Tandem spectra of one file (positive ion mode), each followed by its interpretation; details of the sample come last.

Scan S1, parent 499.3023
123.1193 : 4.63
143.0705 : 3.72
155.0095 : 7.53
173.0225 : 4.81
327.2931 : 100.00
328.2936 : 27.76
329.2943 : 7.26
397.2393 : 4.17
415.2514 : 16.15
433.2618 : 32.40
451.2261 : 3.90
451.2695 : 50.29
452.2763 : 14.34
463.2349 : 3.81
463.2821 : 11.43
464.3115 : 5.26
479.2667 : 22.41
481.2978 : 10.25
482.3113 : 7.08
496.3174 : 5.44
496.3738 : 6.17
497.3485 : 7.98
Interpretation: Likely the lipid LPG 17:0 (C23H47O9P, [M+H]+). RT 8.2 min.

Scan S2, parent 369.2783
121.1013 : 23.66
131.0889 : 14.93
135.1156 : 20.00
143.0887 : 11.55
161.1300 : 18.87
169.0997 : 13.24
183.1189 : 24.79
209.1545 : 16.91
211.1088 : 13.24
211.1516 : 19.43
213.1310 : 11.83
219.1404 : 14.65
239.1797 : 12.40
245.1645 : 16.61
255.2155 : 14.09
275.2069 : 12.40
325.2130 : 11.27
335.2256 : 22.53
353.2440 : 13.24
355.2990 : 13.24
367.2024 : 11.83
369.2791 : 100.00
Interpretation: The ion is C25H37O2+. Another ion of the same compound would help confirm this. RT 6.1 min.

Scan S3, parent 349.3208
149.1080 : 40.80 <C9H13N2+>
150.1090 : 9.82
151.1265 : 12.08
161.1324 : 3.78 <C12H17+>
186.1090 : 4.83
215.0284 : 4.08
215.1521 : 4.08
235.2015 : 3.47
271.1401 : 3.63
291.2486 : 5.74
293.3033 : 3.78
318.0948 : 3.78
324.1056 : 4.08
330.1854 : 3.93
331.3121 : 78.86 <C22H39N2+ (loss of H2O)>
332.1343 : 4.38
332.3129 : 15.10
333.3311 : 20.54
342.8917 : 3.63
343.1882 : 5.29
347.2350 : 4.08
349.3236 : 100.00 <C22H41N2O+ precursor>
Interpretation: Ion formula probably C22H41N2O+. This scan alone may not settle the call. RT 7.8 min.

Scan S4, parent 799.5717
245.1534 : 12.13 <C16H21O2+>
247.1708 : 13.10 <C16H23O2+>
335.2379 : 17.30 <C24H31O+>
336.2360 : 11.40
337.2522 : 13.50 <C24H33O+>
353.2502 : 45.26 <C24H33O2+>
354.2562 : 10.75
355.2645 : 95.70 <C24H35O2+>
356.2693 : 33.06
357.2785 : 82.86 <C24H37O2+>
358.2842 : 30.47
371.2581 : 87.70 <C24H35O3+>
372.2619 : 18.68
373.2766 : 59.03 <C24H37O3+>
375.2861 : 11.16
389.2678 : 85.79 <C24H37O4+>
390.2736 : 18.43
391.2857 : 100.00 <C24H39O4+>
392.2951 : 15.84
409.2946 : 11.64 <C24H41O5+>
413.2643 : 46.00
799.5631 : 12.21
Interpretation: Ion formula probably C48H79O9+. Another ion of the same compound would help confirm this. RT 6.0 min.

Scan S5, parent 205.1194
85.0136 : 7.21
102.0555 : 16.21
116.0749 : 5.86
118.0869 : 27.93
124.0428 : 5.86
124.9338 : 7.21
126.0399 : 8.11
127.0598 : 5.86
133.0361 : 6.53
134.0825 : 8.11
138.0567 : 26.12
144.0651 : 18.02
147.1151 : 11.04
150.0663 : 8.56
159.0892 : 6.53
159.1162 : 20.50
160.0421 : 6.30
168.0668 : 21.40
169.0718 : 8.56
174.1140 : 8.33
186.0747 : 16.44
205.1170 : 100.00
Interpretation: Ion formula probably C8H17N2O4+. This scan alone may not settle the call. RT 0.5 min.

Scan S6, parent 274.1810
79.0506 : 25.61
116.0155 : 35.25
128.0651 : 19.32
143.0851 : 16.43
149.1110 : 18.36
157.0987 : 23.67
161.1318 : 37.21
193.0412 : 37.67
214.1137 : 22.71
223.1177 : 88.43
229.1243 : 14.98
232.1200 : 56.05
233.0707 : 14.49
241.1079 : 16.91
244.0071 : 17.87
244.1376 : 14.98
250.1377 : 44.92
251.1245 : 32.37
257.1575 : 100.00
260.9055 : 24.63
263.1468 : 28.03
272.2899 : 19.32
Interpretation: Losses from the precursor: C2H7N to 229.1243. RT 4.9 min.

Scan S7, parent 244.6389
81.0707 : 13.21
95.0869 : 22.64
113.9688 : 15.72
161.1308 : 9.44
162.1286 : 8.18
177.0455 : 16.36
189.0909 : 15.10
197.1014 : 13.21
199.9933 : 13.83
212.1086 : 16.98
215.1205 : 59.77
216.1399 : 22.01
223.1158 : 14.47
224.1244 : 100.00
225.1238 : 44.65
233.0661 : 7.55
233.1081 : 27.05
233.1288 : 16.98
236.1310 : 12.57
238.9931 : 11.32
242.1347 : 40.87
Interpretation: No annotation. RT 6.3 min.

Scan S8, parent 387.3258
75.0261 : 10.27
97.1006 : 13.89 <C7H13+>
107.0896 : 11.48
147.1166 : 15.71 <C11H15+>
149.1322 : 15.41 <C11H17+>
153.1376 : 12.68
167.0560 : 16.31
173.1352 : 9.97
174.1354 : 9.67
189.1646 : 23.86 <C14H21+>
203.1794 : 10.88 <C15H23+>
215.1794 : 18.43 <C16H23+>
225.0515 : 15.10
255.2092 : 14.81 <C19H27+>
331.1047 : 9.67
351.3098 : 45.92
355.2731 : 10.88
367.3203 : 11.18
369.3146 : 100.00 <C26H41O+ (loss of H2O)>
370.3167 : 27.20
385.3433 : 13.89
387.3288 : 18.13 <C26H43O2+ precursor>
Interpretation: Ion formula probably C26H43O2+. RT 8.2 min.
Chance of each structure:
CC(=O)CCCC(C)C1CCC2C3CC=C4CC(O)CCC4(C)C3CCC12C as [M+H]+ (0.15)
C=C1CCC(O)CC1=CC=C1CCCC2(C)C1CCC2C(C)CCC(C)(C)O as [M+H]+ (0.11)
CC(CCCC(C)(C)O)C1CCC2C(=CC=C3CC(O)CC(O)C3)CCCC21C as [M+H-H2O]+ (0.06)
none of these (0.68)

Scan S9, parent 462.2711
86.0982 : 44.24 <C5H12N+>
120.0816 : 50.59 <C8H10N+>
121.0855 : 14.55
126.0207 : 14.84 <C2H8NO3S+>
150.0584 : 86.67 <C5H12NO2S+>
159.1170 : 16.06 <C12H15+>
161.1320 : 14.84 <C12H17+>
178.0959 : 26.05
180.1060 : 13.33 <C7H18NO2S+>
185.0821 : 15.45 <C9H13O4+>
185.1378 : 19.09 <C11H21S+>
279.1635 : 15.45 <C13H27O4S+>
301.2186 : 17.27
311.1475 : 20.00
319.2387 : 21.22
325.8123 : 14.55
337.2553 : 39.99
360.2113 : 13.94
426.7772 : 13.64
446.1763 : 16.66
459.2256 : 13.94
462.2707 : 100.00 <C26H40NO4S+ precursor>
Interpretation: Ion formula probably C26H40NO4S+. May be an in-source fragment. RT 3.7 min.

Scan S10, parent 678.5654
268.2636 : 4.07 <C17H34NO+>
286.2749 : 100.00 <C17H36NO2+>
287.2780 : 20.70
288.2894 : 12.37 <C17H38NO2+>
357.2802 : 4.60 <C24H37O2+>
676.4549 : 3.08
Interpretation: Ion formula probably C41H76NO6+. RT 6.9 min.

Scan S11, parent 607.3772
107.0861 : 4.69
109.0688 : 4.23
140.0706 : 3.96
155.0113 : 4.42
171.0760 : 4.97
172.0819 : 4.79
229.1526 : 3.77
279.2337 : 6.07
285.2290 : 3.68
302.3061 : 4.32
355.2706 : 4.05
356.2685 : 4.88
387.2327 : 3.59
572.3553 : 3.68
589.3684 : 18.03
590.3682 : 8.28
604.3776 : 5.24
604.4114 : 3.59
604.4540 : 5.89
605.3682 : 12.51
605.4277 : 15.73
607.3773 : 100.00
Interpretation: Losses from the precursor: H2O to 589.3684. Fragments with one fitting formula: 107.0861 C8H11+. RT 7.1 min.

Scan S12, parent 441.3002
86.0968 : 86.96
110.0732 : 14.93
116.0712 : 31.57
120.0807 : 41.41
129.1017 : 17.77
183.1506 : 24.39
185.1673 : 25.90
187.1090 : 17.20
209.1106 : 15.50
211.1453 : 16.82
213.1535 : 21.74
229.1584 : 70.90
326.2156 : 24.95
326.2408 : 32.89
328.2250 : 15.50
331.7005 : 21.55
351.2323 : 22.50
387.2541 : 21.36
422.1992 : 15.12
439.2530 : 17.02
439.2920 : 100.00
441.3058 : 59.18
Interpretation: Fragments with one fitting formula: 116.0712 C5H10NO2+, 86.0968 C5H12N+. Possible markers: 86.0968 (leucine or isoleucine immonium). RT 3.1 min.

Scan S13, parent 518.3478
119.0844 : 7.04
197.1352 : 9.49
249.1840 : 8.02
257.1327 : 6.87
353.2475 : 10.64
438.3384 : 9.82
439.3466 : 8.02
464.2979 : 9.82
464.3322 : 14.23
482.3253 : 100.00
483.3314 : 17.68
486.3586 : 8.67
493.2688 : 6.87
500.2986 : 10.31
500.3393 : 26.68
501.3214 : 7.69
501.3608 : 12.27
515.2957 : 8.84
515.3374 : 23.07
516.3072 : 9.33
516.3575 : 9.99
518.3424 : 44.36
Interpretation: Losses from the precursor: H2O to 500.3393, 2 H2O to 482.3253. RT 7.4 min.

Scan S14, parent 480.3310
85.0657 : 7.13 <C5H9O+>
90.0543 : 16.83 <C3H8NO2+>
133.0882 : 8.59
159.1184 : 6.53 <C12H15+>
235.1243 : 7.56
291.1129 : 17.53
335.2355 : 22.51 <C24H31O+>
337.2545 : 16.83 <C24H33O+>
353.2437 : 12.03
355.2628 : 17.53 <C24H35O2+>
390.1756 : 7.82
426.3049 : 14.26 <C27H40NO3+ (loss of 3 H2O)>
427.3047 : 7.30 <C24H43O6+ (loss of C3H3N)>
442.2965 : 9.62
444.3126 : 100.00 <C27H42NO4+ (loss of 2 H2O)>
445.3142 : 21.66
460.3086 : 26.37
461.3118 : 11.85
462.3221 : 22.60 <C27H44NO5+ (loss of H2O)>
463.3248 : 7.82
478.2910 : 6.96
478.3294 : 9.28
Interpretation: Ion formula probably C27H46NO6+. RT 4.7 min.

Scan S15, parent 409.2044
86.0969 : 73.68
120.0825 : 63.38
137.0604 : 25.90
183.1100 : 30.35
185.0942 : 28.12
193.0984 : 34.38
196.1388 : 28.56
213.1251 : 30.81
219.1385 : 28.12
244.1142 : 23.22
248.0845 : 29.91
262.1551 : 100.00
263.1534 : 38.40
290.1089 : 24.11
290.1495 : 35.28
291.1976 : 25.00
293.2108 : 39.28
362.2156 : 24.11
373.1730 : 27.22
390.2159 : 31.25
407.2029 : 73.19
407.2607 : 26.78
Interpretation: Fragments with one fitting formula: 86.0969 C5H12N+. Possible markers: 86.0969 (leucine or isoleucine immonium). RT 3.4 min.

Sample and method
Organism or sample type: Mus musculus
MS platform: maXis
Preparation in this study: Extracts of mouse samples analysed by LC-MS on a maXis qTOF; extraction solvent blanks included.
Model: STAM
Genotype: Cd8a knockout
Project: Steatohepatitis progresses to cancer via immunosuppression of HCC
Keywords: HCC, NAFLD, NASH
